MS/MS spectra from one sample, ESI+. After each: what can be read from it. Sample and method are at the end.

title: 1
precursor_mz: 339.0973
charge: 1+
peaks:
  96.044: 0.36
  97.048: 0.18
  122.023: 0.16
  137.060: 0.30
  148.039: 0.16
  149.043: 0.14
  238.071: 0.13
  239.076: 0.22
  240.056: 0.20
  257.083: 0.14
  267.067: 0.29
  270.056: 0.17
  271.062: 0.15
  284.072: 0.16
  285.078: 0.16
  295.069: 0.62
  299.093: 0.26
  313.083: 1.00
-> Composition C18H15N2O5+; not identified further. A better scan would help confirm this. Retention 328 s.

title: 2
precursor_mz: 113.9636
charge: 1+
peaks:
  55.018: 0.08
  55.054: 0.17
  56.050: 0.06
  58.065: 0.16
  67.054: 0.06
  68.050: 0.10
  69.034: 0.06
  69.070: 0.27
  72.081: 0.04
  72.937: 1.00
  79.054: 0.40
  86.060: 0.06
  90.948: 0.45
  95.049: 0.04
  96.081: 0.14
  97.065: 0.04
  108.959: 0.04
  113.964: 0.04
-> Probably not a sample metabolite as such: iron adduct ion, FeC2H4NO+. A better scan would help confirm this. Confidence 0.95. Retention 330 s.

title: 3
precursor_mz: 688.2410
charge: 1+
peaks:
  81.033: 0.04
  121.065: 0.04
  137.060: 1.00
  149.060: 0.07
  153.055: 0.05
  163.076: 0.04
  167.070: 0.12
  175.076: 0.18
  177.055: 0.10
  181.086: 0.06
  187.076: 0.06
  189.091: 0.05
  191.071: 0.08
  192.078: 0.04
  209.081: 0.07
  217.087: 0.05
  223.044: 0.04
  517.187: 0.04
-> Low-mass fragments fit 167.070 C9H11O3+, 153.055 C8H9O3+, 137.060 C8H9O2+. Formula: undetermined. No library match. Retention 332 s.

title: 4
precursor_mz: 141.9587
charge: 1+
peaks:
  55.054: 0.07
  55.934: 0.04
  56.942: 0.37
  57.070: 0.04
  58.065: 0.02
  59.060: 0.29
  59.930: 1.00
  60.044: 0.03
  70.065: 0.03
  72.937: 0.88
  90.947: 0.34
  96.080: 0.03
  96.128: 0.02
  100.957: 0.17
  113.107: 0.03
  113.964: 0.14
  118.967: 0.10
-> Likely inorganic or metal-containing ion. Confidence 0.80. Retention 327 s.

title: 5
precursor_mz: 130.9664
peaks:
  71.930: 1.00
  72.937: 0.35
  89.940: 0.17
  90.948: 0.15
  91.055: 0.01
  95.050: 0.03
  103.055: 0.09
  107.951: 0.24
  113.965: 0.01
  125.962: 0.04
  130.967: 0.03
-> Likely inorganic or metal-containing ion. Confidence 0.80. Retention 327 s.

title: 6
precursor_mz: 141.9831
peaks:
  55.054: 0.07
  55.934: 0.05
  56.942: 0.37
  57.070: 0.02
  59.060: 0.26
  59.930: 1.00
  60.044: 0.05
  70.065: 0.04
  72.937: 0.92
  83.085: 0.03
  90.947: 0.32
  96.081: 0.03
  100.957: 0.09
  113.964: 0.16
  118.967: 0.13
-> Likely inorganic or metal-containing ion. Confidence 0.80. Retention 325 s.

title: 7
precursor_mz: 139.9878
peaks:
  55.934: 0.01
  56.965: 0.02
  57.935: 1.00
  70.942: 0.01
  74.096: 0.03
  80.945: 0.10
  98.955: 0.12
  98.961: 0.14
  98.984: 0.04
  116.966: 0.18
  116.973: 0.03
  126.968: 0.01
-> Likely inorganic or metal-containing ion. Confidence 0.80. Retention 328 s.

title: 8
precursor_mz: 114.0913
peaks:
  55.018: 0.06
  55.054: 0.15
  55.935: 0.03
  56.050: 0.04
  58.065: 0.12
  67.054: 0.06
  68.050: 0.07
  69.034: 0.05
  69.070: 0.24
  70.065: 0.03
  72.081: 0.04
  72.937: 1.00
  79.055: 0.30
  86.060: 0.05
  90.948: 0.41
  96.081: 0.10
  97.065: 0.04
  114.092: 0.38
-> C6H12NO+; most likely C6H11NO as [M+H]+. No structure assigned. Much of the strong signal is not assigned to this ion. Retention 328 s.

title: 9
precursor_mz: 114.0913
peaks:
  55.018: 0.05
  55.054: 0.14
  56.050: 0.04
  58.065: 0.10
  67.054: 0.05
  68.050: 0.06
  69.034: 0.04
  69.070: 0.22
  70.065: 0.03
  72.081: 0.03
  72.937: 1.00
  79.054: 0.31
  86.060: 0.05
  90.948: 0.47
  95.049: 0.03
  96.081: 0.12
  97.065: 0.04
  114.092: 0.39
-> C6H12NO+; most likely C6H11NO as [M+H]+. No structure assigned. Much of the strong signal is not assigned to this ion. Retention 331 s.

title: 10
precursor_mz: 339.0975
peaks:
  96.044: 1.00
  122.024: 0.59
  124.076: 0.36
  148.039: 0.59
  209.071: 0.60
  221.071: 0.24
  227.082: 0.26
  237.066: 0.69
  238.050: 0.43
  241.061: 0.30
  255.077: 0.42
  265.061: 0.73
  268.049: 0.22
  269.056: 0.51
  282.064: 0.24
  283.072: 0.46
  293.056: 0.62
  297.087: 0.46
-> C18H15N2O5+; most likely C18H14N2O5 as [M+H]+. No structure assigned. Confidence 0.72. Retention 327 s.
Assigned peaks: 96.044 C5H6NO+; 122.024 C6H4NO2+; 148.039 C8H6NO2+; 209.071 C13H9N2O+; 221.071 C14H9N2O+; 227.082 C13H11N2O2+; 237.066 C14H9N2O2+; 238.050 C14H8NO3+; 241.061 C13H9N2O3+ loss of C5H6O2; 255.077 C14H11N2O3+ loss of C4H4O2; 265.061 C15H9N2O3+ loss of C3H6O2; 269.056 C14H9N2O4+ loss of C4H6O; 282.064 C15H10N2O4+•; 283.072 C15H11N2O4+ loss of C3H4O; 293.056 C16H9N2O4+ loss of C2H6O; 297.087 C16H13N2O4+ loss of C2H2O

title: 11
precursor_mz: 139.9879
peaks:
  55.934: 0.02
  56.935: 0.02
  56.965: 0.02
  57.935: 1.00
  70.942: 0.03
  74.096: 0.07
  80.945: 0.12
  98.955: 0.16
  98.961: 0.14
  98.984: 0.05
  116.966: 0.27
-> Likely inorganic or metal-containing ion. Confidence 0.80. Retention 325 s.

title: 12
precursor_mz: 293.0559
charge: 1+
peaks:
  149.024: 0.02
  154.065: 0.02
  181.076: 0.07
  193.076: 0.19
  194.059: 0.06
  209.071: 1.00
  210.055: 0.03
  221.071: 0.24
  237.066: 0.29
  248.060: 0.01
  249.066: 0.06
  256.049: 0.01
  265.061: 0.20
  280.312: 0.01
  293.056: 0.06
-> C16H9N2O4+; most likely C16H8N2O4 as [M+H]+. No structure assigned. Confidence 0.89. Retention 329 s.
Assigned peaks: 193.076 C13H9N2+ loss of C3O4; 194.059 C13H8NO+ loss of C3HNO3; 209.071 C13H9N2O+ loss of C3O3; 221.071 C14H9N2O+ loss of C2O3; 237.066 C14H9N2O2+ loss of C2O2; 249.066 C15H9N2O2+ loss of CO2; 265.061 C15H9N2O3+ loss of CO; 293.056 C16H9N2O4+ (precursor)
Ranked candidates for C16H8N2O4 [M+H]+: 6-(2,3-dioxo-1H-indol-6-yl)-1H-indole-2,3-dione, O=C1Nc2cc(-c3ccc4c(c3)NC(=O)C4=O)ccc2C1=O (5%); 2-(5,6-dioxo-1H-indol-2-yl)-1H-indole-5,6-dione, O=C1C=c2cc(-c3cc4c([nH]3)=CC(=O)C(=O)C=4)[nH]c2=CC1=O (4%); 5-(2,3-dioxo-1H-indol-5-yl)-1H-indole-2,3-dione, O=C1Nc2ccc(-c3ccc4c(c3)C(=O)C(=O)N4)cc2C1=O (4%); something else (87%)

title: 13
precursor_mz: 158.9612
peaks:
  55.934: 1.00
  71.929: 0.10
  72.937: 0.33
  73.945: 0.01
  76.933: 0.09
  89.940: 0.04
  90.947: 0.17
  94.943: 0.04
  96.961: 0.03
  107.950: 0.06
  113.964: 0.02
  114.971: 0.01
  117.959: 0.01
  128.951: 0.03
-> Likely inorganic or metal-containing ion. Confidence 0.80. Retention 327 s.

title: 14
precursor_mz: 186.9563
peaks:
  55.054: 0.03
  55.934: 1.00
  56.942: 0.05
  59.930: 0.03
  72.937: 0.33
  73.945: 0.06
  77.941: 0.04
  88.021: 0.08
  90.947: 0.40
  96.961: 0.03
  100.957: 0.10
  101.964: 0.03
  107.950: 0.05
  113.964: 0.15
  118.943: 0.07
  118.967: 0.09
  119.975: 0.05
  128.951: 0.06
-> Likely inorganic or metal-containing ion. Confidence 0.80. Retention 327 s.

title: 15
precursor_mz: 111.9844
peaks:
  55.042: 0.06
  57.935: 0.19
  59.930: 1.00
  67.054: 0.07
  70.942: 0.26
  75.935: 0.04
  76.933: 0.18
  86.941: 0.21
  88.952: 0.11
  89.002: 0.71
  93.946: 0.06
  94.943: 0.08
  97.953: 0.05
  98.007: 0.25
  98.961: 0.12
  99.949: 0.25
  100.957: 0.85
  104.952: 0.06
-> Likely inorganic or metal-containing ion. Confidence 0.80. Retention 325 s.

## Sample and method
Organism: Piper
Mass spectrometer: Orbitrap ID-X
Preparation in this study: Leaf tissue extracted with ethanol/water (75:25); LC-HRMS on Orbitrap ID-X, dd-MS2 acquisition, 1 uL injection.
Material: leaf
Method: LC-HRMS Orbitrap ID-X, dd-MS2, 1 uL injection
Extract: ethanol/water 75:25
Data set: Piper Plants LC-HRMS Screening
Tags: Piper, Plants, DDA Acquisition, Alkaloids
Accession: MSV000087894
